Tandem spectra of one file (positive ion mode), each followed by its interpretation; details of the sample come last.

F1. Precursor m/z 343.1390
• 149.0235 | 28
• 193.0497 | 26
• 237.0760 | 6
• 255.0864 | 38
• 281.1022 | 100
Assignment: Tentatively bis[2-(2-hydroxyethoxy)ethyl] benzene-1,4-dicarboxylate, O=C(OCCOCCO)c1ccc(C(=O)OCCOCCO)cc1 or a related isomer (C16H22O8, [M+H]+). Confidence 0.51. Elutes at 5.3 min.
Chance of each structure for C16H22O8 [M+H]+: 0.27 bis[2-(2-hydroxyethoxy)ethyl] benzene-1,4-dicarboxylate, O=C(OCCOCCO)c1ccc(C(=O)OCCOCCO)cc1 | 0.06 bis[2-(2-hydroxyethoxy)ethyl] benzene-1,3-dicarboxylate, O=C(OCCOCCO)c1cccc(C(=O)OCCOCCO)c1 | 0.67 other
Peak assignments: m/z 149.0235 C8H5O3+ (C8H18O5 lost) | m/z 193.0497 C10H9O4+ (C6H14O4 lost) | m/z 237.0760 C12H13O5+ (C4H10O3 lost) | m/z 255.0864 C12H15O6+ (C4H8O2 lost) | m/z 281.1022 C14H17O6+ (C2H6O2 lost)

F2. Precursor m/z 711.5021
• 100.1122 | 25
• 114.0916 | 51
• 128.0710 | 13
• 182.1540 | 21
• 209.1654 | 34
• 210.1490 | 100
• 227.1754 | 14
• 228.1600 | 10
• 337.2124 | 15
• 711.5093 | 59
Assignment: Small ions: 128.0710 C6H10NO2+, 114.0916 C6H12NO+, 100.1122 C6H14N+. Elutes at 5.2 min.

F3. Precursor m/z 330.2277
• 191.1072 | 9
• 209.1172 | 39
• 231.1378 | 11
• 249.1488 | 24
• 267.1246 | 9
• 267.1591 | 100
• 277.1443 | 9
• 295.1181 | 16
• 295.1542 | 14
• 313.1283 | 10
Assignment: Tentatively Arteether, CCOC1OC2OC3(C)CCC4C(C)CCC(C1C)C24OO3 or a related isomer (C17H28O5, [M+NH4]+). Confidence 0.60. Elutes at 5.3 min.
Chance of each structure for C17H28O5 [M+NH4]+: 0.20 Arteether, CCOC1OC2OC3(C)CCC4C(C)CCC(C1C)C24OO3 | 0.80 other
Peak assignments: m/z 231.1378 C15H19O2+ (C2H13NO3 lost) | m/z 249.1488 C15H21O3+ (C2H11NO2 lost) | m/z 267.1591 C15H23O4+ (C2H9NO lost)

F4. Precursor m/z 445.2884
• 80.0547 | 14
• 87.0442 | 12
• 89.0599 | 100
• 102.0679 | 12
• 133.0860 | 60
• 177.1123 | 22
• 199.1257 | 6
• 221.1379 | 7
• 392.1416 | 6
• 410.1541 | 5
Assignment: Small ions: 133.0860 C6H13O3+, 89.0599 C4H9O2+, 87.0442 C4H7O2+. Elutes at 5.4 min.

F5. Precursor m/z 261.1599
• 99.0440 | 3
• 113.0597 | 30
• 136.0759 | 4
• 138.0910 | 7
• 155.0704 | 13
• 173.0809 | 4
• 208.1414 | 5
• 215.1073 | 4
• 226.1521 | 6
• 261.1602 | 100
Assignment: Small ions: 138.0910 C8H12NO+, 136.0759 C8H10NO+, 113.0597 C6H9O2+, 99.0440 C5H7O2+. Elutes at 5.4 min.

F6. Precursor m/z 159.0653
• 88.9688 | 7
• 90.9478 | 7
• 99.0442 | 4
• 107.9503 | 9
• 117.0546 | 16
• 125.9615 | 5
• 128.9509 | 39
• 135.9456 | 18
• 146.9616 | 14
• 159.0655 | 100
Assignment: Likely inorganic or metal-containing ion. Confidence 0.80. Elutes at 5.3 min.

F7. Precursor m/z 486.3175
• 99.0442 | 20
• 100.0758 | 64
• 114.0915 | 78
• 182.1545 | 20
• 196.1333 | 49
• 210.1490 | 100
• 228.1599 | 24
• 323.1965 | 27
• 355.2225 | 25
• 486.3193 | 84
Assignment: Tentatively O=C(O)CCCCCNC(=O)CCCCCNC(=O)CCCCCNC(=O)CCCCC(=O)O or a related isomer (C24H43N3O7, [M+H]+). Confidence 0.51. Elutes at 5.4 min.
Peak assignments: m/z 99.0442 C5H7O2+ | m/z 100.0758 C5H10NO+ | m/z 114.0915 C6H12NO+ | m/z 182.1545 C11H20NO+ | m/z 196.1333 C11H18NO2+ | m/z 210.1490 C12H20NO2+ | m/z 228.1599 C12H22NO3+ | m/z 323.1965 C17H27N2O4+ (C7H17NO3 lost) | m/z 355.2225 C18H31N2O5+ (C6H13NO2 lost) | m/z 486.3193 C24H44N3O7+ (precursor)

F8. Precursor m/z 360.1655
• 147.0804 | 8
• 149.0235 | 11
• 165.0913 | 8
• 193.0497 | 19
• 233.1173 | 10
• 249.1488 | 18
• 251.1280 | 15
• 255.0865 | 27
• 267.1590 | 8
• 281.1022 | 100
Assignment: Tentatively bis[2-(2-hydroxyethoxy)ethyl] benzene-1,3-dicarboxylate, O=C(OCCOCCO)c1cccc(C(=O)OCCOCCO)c1 or a related isomer (C16H22O8, [M+NH4]+). Confidence 0.51. Elutes at 5.3 min.
Chance of each structure for C16H22O8 [M+NH4]+: 0.10 bis[2-(2-hydroxyethoxy)ethyl] benzene-1,4-dicarboxylate, O=C(OCCOCCO)c1ccc(C(=O)OCCOCCO)cc1 | 0.09 bis[2-(2-hydroxyethoxy)ethyl] benzene-1,3-dicarboxylate, O=C(OCCOCCO)c1cccc(C(=O)OCCOCCO)c1 | 0.81 other
Peak assignments: m/z 147.0804 C10H11O+ | m/z 149.0235 C8H5O3+ | m/z 165.0913 C10H13O2+ (C6H13NO6 lost) | m/z 193.0497 C10H9O4+ (C6H17NO4 lost) | m/z 233.1173 C14H17O3+ (C2H9NO5 lost) | m/z 249.1488 C15H21O3+ (CH5NO5 lost) | m/z 251.1280 C14H19O4+ (C2H7NO4 lost) | m/z 255.0865 C12H15O6+ (C4H11NO2 lost) | m/z 267.1590 C15H23O4+ (CH3NO4 lost) | m/z 281.1022 C14H17O6+ (C2H9NO2 lost)

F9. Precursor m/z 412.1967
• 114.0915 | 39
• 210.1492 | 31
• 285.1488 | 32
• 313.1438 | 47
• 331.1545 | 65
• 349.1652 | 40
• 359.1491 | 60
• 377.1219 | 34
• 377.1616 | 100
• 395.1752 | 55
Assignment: Composition C20H30NO8+; not identified further. Confidence 1.00. Elutes at 5.2 min.
Peak assignments: m/z 210.1492 C12H20NO2+ | m/z 285.1488 C18H21O3+ (C2H9NO5 lost) | m/z 313.1438 C19H21O4+ (CH9NO4 lost) | m/z 331.1545 C19H23O5+ (CH7NO3 lost) | m/z 349.1652 C19H25O6+ (CH5NO2 lost) | m/z 359.1491 C20H23O6+ (2 H2O + NH3 lost)

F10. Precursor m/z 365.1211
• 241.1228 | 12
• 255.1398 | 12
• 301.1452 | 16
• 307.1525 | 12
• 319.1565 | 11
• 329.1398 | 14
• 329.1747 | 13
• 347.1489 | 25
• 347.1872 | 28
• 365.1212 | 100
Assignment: Composition C16H22NaO8+; not identified further. Another ion of the same compound would help confirm this. Elutes at 5.3 min.

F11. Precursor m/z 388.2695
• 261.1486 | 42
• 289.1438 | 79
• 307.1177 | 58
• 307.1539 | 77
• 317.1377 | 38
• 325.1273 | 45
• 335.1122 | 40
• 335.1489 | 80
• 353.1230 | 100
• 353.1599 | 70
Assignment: Best ion formula, uncertain: C20H38NO6+. This scan alone may not settle the call. Much of the strong signal is not assigned to this ion. Elutes at 5.2 min.

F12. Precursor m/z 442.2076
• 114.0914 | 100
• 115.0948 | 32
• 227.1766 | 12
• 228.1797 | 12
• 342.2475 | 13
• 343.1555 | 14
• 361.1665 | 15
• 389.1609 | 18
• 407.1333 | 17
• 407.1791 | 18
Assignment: Composition C21H32NO9+; not identified further. This scan alone may not settle the call. Elutes at 5.3 min.

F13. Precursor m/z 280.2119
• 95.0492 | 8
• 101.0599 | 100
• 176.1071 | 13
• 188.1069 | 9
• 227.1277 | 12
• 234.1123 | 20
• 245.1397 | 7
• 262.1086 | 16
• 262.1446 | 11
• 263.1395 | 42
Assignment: Likely formula C13H26O5 ([M+NH4]+, ion C13H30NO5+). Elutes at 5.2 min.

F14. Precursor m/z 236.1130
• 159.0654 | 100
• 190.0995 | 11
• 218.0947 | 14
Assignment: Likely triacetin, CC(=O)OCC(COC(C)=O)OC(C)=O (C9H14O6, [M+NH4]+). Confidence 0.71. Elutes at 5.3 min.
Chance of each structure for C9H14O6 [M+NH4]+: 0.71 triacetin, CC(=O)OCC(COC(C)=O)OC(C)=O | 0.10 1,1-diacetyloxypropan-2-yl acetate, CC(=O)OC(C)C(OC(C)=O)OC(C)=O | 0.19 other
Peak assignments: m/z 159.0654 C7H11O4+ (C2H7NO2 lost)

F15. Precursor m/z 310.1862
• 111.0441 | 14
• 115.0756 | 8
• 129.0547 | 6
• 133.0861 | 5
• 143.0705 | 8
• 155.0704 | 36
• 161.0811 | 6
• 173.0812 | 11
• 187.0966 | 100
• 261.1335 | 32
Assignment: Likely formula C13H24O7 ([M+NH4]+, ion C13H28NO7+). Much of the strong signal is not assigned to this ion. Elutes at 5.3 min.

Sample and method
Source given for the study: environmental samples
Instrument: Q Exactive
Material: reef water dissolved organic matter
Setting: coral reef
Dataset: Moorea2021 Diel PearlJam Recharge
